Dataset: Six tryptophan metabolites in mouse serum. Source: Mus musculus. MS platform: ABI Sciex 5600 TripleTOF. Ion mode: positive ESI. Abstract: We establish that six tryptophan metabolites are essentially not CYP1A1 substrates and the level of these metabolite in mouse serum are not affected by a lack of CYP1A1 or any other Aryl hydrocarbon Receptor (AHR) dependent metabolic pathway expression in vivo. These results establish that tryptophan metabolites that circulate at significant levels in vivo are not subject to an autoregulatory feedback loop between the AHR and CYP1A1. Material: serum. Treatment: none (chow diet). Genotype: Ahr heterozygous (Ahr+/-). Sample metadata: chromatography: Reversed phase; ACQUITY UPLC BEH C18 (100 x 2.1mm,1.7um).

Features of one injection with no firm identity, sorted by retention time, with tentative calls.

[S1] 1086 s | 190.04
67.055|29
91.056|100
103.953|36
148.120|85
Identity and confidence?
Reads as inorganic or metal-containing ion. A better scan would help confirm this. (p = 0.78)

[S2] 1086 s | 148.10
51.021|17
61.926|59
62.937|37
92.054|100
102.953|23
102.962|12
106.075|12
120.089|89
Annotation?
Reads as inorganic or metal-containing ion. A better scan would help confirm this. (p = 0.78)

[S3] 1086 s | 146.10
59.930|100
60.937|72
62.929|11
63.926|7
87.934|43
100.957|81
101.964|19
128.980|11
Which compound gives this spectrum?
Reads as inorganic or metal-containing ion. (p = 0.80)

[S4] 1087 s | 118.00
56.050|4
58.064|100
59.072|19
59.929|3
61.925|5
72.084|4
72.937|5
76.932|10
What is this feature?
Reads as inorganic or metal-containing ion. A better scan would help confirm this. (p = 0.78)

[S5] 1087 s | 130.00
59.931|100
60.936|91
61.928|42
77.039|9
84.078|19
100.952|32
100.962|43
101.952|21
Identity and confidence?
Reads as inorganic or metal-containing ion. (p = 0.80)

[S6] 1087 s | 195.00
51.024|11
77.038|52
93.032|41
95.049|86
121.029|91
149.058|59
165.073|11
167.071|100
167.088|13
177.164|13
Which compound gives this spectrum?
Unassigned.

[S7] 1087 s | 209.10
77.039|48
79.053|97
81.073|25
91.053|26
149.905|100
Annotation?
Reads as inorganic or metal-containing ion. A better scan would help confirm this. (p = 0.78)

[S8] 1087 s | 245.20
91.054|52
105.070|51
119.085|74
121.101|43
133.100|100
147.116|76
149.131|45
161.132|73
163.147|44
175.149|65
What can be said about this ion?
Reads as inorganic or metal-containing ion. A better scan would help confirm this. (p = 0.78)
